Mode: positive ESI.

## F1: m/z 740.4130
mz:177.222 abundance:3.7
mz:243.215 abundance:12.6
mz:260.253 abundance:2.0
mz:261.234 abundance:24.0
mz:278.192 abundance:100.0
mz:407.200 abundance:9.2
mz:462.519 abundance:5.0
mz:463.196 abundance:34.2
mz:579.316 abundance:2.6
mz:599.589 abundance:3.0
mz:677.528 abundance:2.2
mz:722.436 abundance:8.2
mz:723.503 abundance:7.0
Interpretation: Ranked ion formulas (unconfirmed): C34H62NO16+ 0.12. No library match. Observed at 547 s.

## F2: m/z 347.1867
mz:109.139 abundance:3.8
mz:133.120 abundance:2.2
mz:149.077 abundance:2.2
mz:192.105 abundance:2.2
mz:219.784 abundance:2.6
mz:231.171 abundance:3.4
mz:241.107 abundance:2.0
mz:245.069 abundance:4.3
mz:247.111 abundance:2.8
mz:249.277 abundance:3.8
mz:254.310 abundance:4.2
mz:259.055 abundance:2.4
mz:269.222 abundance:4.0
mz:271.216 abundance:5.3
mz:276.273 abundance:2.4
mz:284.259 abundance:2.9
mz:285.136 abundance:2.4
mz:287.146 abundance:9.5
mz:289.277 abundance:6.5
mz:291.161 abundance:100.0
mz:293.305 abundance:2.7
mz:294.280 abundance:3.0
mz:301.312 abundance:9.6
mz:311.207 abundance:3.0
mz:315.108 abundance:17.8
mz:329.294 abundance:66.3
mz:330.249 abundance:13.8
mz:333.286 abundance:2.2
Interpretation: Tentative composition C18H28NaO5+. Another ion of the same compound would help confirm this. Observed at 552 s.

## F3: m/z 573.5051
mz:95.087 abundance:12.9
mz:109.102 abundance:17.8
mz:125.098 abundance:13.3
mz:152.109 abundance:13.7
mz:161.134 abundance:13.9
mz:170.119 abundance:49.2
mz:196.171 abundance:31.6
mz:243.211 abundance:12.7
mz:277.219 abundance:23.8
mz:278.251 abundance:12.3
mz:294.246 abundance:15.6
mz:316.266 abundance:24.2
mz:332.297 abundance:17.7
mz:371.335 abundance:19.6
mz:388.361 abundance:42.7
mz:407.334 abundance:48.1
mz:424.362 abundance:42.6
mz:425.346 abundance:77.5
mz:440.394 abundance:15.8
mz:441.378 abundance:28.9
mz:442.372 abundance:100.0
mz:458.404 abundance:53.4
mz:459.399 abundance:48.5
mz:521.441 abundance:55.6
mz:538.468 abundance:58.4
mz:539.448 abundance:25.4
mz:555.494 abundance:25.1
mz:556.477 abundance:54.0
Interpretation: Tentative composition C36H65N2O3+. Observed at 557 s.
Peak assignments: 556.477: C36H62NO3+ loss of NH3; 555.494: C36H63N2O2+ loss of H2O; 538.468: C36H60NO2+ loss of H2O + NH3; 458.404: C30H52NO2+; 442.372: C29H48NO2+; 441.378: C30H49O2+; 440.394: C30H50NO+; 407.334: C24H43N2O3+; 388.361: C26H46NO+; 371.335: C26H43O+; 332.297: C22H38NO+; 316.266: C21H34NO+; 294.246: C18H32NO2+; 278.251: C18H32NO+; 277.219: C18H29O2+; 196.171: C12H22NO+; 170.119: C9H16NO2+; 161.134: C12H17+; 152.109: C9H14NO+; 125.098: C8H13O+; 109.102: C8H13+; 95.087: C7H11+

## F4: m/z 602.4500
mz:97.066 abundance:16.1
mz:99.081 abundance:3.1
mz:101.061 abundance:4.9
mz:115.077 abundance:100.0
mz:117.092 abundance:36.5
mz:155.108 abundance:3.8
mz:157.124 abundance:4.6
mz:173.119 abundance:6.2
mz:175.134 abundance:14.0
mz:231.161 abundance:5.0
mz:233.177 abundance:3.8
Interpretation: Ion C29H64NO11+, likely [M+NH4]+ of C29H60O11; structure open. Observed at 558 s.
Ranked candidates for C29H60O11 [M+NH4]+: 0.06 CC(O)COC(C)COC(C)COC(C)COC(C)COC(C)COC(C)COC(C)COC(C)COCCO (in silico); 0.05 CC(CO)OCC(C)OCC(C)OCC(C)OCC(C)OCC(C)OCC(C)OCC(C)OCC(C)OCCO (in silico); 0.04 CCOCC(O)COC(C)COC(C)COC(C)COC(C)COC(C)COC(C)COC(C)COC(C)CO; 0.03 CC(O)COC(C)COC(C)COC(C)COC(C)COC(C)COC(C)COC(C)COC(C)COC(C)O (in silico); 0.82 none of these
Peak assignments: 231.161: C12H23O4+; 175.134: C9H19O3+; 173.119: C9H17O3+; 157.124: C9H17O2+; 117.092: C6H13O2+; 115.077: C6H11O2+; 101.061: C5H9O2+; 97.066: C6H9O+

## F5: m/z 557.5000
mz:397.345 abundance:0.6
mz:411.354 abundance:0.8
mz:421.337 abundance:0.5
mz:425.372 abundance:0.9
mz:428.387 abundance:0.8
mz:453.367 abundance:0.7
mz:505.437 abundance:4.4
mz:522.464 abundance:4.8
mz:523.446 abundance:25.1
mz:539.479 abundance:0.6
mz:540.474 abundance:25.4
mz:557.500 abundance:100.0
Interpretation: Losses from the precursor: NH3 to 540.474, H2O + NH3 to 522.464. Formula: undetermined. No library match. Observed at 559 s.

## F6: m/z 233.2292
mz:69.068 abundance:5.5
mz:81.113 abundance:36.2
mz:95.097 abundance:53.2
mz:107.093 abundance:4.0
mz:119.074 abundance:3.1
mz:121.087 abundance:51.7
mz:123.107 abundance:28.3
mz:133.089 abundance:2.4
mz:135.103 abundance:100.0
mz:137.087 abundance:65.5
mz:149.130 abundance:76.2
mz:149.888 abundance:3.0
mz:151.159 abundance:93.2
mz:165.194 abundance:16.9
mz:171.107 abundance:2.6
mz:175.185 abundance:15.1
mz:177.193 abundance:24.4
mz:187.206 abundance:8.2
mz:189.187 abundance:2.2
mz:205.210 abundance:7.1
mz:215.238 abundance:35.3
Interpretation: Composition C17H29+; not identified further. This scan alone may not settle the call. Much of the strong signal is not assigned to this ion. Observed at 563 s.

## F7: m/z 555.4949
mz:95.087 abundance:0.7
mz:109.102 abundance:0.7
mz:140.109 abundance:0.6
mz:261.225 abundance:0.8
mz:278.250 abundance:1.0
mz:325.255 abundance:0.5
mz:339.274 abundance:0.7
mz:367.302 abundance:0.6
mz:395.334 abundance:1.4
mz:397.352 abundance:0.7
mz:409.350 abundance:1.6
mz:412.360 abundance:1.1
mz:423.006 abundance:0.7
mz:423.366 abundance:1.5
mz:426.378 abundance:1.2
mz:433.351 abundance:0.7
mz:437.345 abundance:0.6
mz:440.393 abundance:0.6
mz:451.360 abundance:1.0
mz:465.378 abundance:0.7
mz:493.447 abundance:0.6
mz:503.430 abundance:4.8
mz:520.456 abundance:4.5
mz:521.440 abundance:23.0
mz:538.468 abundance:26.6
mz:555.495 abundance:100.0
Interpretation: Losses from the precursor: NH3 to 538.468, H2O + NH3 to 520.456. Ranked ion formulas (unconfirmed): C36H63N2O2+ 0.36. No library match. Observed at 583 s.

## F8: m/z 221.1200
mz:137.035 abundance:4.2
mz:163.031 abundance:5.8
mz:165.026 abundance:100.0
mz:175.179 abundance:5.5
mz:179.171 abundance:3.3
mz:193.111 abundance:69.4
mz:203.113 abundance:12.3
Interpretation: Composition C13H17O3+; not identified further. This scan alone may not settle the call. Much of the strong signal is not assigned to this ion. Observed at 585 s.

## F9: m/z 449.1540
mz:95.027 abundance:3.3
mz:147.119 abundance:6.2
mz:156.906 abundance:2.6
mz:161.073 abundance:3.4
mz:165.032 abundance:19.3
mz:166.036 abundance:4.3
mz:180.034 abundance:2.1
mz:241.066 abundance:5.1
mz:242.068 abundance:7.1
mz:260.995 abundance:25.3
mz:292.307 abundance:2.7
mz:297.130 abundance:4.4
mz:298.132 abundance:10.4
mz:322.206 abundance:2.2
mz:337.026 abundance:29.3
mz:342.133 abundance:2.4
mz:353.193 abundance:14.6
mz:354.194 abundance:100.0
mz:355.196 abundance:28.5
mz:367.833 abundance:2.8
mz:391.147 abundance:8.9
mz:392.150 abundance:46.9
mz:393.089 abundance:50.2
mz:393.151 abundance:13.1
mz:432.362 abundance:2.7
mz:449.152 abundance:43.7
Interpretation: Tentative composition C19H31O8P2+. This scan alone may not settle the call. Observed at 588 s.

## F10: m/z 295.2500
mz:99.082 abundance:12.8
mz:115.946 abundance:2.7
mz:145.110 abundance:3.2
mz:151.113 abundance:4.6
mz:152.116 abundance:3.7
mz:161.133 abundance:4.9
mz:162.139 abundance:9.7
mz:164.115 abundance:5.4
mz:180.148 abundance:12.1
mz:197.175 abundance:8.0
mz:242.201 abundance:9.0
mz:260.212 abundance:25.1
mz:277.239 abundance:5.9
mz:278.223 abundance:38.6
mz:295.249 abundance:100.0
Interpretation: Losses from the precursor: NH3 to 278.223, H2O to 277.239, H2O + NH3 to 260.212. Formula: undetermined. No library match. Observed at 599 s.

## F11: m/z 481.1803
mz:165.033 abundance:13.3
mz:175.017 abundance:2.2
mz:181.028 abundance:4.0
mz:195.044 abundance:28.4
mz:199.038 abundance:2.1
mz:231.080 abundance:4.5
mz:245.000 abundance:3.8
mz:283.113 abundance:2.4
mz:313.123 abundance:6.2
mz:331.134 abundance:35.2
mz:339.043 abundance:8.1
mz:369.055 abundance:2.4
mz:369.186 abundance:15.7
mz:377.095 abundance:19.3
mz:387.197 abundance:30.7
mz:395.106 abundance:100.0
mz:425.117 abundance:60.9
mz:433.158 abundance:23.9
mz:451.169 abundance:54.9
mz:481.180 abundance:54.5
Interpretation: Losses from the precursor: CH2O to 451.169, C4H8 to 425.117. Formula: undetermined. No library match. Observed at 603 s.

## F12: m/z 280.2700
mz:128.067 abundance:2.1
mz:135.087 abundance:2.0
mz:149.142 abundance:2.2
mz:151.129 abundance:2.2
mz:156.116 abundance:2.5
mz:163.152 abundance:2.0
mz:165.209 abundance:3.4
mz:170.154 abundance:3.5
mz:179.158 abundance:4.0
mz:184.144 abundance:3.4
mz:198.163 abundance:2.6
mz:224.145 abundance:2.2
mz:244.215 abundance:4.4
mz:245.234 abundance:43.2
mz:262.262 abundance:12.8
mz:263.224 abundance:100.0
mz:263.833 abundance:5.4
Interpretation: Losses from the precursor: H2O to 262.262, H2O + NH3 to 245.234. Formula: undetermined. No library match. Observed at 606 s.

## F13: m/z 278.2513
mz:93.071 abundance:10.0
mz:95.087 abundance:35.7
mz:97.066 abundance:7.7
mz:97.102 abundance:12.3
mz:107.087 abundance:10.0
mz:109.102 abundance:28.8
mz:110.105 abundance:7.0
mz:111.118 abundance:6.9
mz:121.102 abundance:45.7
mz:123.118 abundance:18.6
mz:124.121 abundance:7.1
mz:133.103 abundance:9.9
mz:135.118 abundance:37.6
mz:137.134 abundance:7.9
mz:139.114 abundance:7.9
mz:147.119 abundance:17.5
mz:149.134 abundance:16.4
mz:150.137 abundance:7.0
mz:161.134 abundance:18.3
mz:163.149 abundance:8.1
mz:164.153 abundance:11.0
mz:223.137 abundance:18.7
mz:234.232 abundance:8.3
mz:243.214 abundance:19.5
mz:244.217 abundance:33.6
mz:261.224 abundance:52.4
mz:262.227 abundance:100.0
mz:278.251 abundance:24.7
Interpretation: Tentative composition C18H32NO+. Another ion of the same compound would help confirm this. Observed at 610 s.
Peak assignments: 278.251: C18H32NO+ (precursor); 261.224: C18H29O+ loss of NH3; 243.214: C18H27+ loss of H2O + NH3; 163.149: C12H19+; 161.134: C12H17+; 149.134: C11H17+; 147.119: C11H15+; 139.114: C9H15O+; 137.134: C10H17+; 135.118: C10H15+; 133.103: C10H13+; 123.118: C9H15+; 121.102: C9H13+; 111.118: C8H15+; 109.102: C8H13+; 107.087: C8H11+; 97.102: C7H13+; 97.066: C6H9O+; 95.087: C7H11+; 93.071: C7H9+

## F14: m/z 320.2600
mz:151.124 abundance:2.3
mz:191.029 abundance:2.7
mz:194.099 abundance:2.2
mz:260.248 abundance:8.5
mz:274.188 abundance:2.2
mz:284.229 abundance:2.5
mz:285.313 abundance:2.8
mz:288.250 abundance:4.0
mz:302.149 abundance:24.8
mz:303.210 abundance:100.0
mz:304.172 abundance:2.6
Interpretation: Tentative composition C20H34NO2+. This scan alone may not settle the call. Much of the strong signal is not assigned to this ion. Observed at 619 s.

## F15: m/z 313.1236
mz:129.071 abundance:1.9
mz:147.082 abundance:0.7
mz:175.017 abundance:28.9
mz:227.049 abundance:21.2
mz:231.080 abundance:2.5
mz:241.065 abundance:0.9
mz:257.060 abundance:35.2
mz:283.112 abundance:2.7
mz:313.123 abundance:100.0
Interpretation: Losses from the precursor: C4H8 to 257.060. Ranked ion formulas (unconfirmed): C15H22O5P+ 0.23; C14H21N2O4S+ 0.09. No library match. Observed at 622 s.

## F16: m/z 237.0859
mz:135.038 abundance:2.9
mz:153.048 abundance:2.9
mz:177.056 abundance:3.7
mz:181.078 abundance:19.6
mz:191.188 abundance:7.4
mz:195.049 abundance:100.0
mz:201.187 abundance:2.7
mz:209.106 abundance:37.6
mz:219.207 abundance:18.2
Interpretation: Reads as calcium adduct ion (CaC8H21O3S+). This scan alone may not settle the call. Observed at 623 s.

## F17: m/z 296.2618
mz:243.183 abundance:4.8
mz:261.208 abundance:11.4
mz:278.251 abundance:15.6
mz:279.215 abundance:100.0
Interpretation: Composition C18H34NO2+; not identified further. This scan alone may not settle the call. Much of the strong signal is not assigned to this ion. Observed at 662 s.

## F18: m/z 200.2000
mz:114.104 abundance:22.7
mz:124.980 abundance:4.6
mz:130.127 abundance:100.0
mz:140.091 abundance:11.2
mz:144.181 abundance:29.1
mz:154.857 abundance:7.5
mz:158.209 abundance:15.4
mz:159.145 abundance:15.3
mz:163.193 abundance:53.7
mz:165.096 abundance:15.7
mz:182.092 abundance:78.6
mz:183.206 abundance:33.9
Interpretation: Tentative composition C12H26NO+. This scan alone may not settle the call. Much of the strong signal is not assigned to this ion. Observed at 674 s.

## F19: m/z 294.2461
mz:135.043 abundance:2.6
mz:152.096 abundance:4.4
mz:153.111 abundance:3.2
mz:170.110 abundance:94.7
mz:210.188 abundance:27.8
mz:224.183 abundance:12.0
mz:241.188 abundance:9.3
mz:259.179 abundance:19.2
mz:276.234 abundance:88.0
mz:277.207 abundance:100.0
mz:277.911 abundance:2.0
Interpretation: Composition C18H32NO2+; not identified further. This scan alone may not settle the call. Much of the strong signal is not assigned to this ion. Observed at 676 s.

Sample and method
Organism or sample type: Mus musculus
Mass spectrometer: LTQ Orbitrap Velos
Preparation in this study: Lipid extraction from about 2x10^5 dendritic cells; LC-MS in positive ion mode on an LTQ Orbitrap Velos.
Treatment: untreated
Material: dendritic cells
Time: 0 h
Method: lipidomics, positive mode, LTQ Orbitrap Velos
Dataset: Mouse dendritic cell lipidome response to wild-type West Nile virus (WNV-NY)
Keywords: omics, proteomics, West Nile virus
